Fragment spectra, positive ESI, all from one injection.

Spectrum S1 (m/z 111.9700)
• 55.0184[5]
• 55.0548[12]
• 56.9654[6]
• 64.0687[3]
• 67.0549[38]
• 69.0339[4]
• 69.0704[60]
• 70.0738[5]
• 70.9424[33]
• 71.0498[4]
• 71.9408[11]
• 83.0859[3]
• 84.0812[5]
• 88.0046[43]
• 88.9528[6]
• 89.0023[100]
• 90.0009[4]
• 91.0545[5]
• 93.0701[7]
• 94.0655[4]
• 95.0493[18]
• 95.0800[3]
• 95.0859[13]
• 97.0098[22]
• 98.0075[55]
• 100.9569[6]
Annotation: No annotation. tR 867 s.

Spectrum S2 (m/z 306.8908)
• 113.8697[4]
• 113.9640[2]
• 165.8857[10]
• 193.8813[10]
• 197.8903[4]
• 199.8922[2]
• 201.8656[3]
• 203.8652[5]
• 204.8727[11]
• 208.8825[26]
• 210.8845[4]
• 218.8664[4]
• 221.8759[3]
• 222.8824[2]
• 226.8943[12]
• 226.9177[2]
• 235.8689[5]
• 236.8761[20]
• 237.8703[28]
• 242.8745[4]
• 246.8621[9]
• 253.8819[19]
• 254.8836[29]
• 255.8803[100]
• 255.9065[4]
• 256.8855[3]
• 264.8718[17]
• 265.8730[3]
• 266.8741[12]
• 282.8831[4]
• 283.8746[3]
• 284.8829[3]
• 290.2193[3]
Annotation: Reads as inorganic or metal-containing ion. tR 864 s.

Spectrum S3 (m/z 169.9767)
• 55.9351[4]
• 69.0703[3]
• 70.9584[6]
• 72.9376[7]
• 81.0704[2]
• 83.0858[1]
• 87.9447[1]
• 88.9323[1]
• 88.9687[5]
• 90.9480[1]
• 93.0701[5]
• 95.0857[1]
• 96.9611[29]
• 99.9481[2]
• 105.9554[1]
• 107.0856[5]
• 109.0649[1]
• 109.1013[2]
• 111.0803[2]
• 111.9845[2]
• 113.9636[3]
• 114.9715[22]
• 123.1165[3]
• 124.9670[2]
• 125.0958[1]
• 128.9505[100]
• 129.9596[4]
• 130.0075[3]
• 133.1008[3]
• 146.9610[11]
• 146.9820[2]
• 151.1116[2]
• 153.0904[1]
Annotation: Reads as iron adduct ion (FeC4H6N2O2+). tR 865 s.

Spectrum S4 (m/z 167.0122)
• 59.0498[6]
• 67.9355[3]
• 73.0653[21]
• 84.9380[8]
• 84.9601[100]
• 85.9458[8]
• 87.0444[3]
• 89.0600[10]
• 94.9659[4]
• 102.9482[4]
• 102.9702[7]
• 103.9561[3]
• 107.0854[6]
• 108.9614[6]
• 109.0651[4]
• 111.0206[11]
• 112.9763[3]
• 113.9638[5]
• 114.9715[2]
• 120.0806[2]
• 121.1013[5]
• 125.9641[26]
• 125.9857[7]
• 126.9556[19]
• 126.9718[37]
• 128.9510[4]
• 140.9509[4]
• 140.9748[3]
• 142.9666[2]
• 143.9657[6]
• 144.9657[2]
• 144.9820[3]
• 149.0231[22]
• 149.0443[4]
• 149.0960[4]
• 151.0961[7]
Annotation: Reads as inorganic or metal-containing ion. tR 864 s.

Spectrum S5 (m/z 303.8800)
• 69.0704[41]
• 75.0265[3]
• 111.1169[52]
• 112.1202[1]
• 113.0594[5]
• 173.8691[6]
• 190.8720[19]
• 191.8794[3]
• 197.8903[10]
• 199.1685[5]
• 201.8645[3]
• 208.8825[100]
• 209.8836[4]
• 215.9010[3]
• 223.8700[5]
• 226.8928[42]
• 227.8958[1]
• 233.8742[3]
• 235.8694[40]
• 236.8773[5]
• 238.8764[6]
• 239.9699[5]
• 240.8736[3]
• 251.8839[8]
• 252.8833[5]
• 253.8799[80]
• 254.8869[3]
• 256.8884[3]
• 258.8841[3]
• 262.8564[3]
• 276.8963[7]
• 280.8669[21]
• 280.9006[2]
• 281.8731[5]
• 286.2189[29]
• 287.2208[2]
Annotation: Reads as inorganic or metal-containing ion. tR 868 s.

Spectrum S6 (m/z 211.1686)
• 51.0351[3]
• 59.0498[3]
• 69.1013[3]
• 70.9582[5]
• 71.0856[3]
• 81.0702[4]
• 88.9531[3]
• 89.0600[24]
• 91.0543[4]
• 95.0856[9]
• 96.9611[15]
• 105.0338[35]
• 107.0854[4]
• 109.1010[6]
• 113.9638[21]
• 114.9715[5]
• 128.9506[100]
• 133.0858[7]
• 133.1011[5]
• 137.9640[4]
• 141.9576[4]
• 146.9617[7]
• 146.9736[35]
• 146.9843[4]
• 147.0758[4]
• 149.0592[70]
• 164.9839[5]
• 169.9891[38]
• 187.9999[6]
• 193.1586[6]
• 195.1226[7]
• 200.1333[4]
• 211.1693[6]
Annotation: Likely formula C13H22O2 ([M+H]+, ion C13H23O2+). Much of the strong signal is not assigned to this ion. tR 866 s.

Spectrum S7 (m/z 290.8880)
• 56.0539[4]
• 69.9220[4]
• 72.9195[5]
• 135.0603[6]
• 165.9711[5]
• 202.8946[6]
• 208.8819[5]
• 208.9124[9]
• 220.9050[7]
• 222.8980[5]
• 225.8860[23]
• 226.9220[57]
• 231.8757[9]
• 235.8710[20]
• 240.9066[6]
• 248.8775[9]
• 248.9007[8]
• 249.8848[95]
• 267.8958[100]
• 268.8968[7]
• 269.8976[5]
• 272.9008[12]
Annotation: Reads as inorganic or metal-containing ion. tR 868 s.

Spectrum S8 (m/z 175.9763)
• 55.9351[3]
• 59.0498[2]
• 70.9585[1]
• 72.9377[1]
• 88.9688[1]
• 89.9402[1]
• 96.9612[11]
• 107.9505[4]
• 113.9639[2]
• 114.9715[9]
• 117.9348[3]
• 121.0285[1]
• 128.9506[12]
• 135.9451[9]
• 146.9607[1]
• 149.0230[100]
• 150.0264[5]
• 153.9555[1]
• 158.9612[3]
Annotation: Reads as inorganic or metal-containing ion. tR 864 s.

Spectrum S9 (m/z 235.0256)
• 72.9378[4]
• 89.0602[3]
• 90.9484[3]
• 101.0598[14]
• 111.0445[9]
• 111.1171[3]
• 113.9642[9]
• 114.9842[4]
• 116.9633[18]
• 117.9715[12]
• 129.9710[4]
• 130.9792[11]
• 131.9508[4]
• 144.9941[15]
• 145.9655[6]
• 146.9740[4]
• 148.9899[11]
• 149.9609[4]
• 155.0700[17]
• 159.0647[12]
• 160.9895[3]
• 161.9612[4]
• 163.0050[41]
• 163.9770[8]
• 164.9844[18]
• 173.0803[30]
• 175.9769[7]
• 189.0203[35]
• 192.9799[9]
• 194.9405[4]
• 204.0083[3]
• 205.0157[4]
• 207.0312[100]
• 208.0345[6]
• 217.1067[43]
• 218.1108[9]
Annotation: Reads as iron adduct ion (FeC7H15O5+). tR 869 s.

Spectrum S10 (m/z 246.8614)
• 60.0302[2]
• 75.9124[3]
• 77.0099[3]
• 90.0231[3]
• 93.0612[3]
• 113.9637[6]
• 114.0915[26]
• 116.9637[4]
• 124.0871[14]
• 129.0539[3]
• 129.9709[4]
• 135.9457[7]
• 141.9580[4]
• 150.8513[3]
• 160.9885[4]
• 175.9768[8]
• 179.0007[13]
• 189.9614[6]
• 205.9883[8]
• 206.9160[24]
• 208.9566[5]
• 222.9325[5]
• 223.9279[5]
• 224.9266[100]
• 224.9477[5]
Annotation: Reads as inorganic or metal-containing ion. tR 869 s.

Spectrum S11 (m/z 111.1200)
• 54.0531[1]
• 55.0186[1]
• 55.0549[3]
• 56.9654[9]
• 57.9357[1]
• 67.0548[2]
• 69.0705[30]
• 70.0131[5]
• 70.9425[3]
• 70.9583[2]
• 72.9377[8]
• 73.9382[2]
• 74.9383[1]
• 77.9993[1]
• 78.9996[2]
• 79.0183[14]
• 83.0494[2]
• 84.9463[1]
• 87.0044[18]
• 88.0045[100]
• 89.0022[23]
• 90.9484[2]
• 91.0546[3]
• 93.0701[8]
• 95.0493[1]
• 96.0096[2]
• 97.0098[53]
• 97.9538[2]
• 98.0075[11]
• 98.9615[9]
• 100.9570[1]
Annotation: Not annotated. tR 868 s.

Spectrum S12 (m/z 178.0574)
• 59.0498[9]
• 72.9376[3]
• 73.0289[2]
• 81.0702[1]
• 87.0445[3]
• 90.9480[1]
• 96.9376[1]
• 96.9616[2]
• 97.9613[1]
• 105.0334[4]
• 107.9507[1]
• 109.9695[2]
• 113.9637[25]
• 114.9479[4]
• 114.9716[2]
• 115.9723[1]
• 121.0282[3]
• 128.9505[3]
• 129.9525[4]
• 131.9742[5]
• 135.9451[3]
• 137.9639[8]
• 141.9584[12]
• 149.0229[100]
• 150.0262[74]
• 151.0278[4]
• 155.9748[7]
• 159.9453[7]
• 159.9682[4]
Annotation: Best ion formula, uncertain: C10H9O3+. The selected precursor is its M+1 isotope peak. tR 864 s.

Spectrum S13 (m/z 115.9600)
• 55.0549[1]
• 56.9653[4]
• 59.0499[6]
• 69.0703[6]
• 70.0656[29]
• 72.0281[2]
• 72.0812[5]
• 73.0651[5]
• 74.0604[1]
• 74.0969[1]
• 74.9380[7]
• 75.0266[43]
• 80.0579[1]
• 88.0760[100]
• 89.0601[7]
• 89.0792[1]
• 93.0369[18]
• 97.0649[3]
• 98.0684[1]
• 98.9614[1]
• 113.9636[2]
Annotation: No confident match or formula. tR 866 s.

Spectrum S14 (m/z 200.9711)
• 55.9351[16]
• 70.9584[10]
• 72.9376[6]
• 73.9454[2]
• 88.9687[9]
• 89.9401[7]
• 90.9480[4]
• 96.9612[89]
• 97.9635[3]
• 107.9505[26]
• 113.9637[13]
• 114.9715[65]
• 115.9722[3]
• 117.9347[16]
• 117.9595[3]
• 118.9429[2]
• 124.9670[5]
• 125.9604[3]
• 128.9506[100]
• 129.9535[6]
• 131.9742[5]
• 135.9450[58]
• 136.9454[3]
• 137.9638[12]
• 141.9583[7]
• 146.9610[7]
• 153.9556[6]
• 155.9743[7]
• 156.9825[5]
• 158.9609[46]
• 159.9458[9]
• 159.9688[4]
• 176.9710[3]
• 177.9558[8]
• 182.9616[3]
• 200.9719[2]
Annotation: Reads as inorganic or metal-containing ion. tR 869 s.

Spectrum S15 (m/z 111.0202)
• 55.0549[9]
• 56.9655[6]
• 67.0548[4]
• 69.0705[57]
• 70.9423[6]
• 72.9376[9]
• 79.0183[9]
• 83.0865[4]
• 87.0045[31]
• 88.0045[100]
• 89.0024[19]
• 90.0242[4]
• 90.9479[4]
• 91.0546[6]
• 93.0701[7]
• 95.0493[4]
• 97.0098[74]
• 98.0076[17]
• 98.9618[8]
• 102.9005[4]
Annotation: Best ion formula, uncertain: C4H8KO+. This ion alone may not settle the call. Much of the strong signal is not assigned to this ion. tR 865 s.

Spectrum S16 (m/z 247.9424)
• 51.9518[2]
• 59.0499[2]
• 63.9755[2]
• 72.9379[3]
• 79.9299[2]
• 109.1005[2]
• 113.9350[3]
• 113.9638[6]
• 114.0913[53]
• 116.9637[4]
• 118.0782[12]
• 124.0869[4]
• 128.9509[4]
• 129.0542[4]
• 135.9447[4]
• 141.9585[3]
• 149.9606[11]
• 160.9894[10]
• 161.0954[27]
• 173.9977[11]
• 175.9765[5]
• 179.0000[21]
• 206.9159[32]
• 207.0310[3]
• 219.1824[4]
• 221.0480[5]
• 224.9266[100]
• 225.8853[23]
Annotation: Reads as iron adduct ion (FeC6H8O5S+). tR 866 s.

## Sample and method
Organisms in the study include: Bacteria, Fungi
Mass spectrometer: Q Exactive Plus
Material: building material coupon swab
Setting: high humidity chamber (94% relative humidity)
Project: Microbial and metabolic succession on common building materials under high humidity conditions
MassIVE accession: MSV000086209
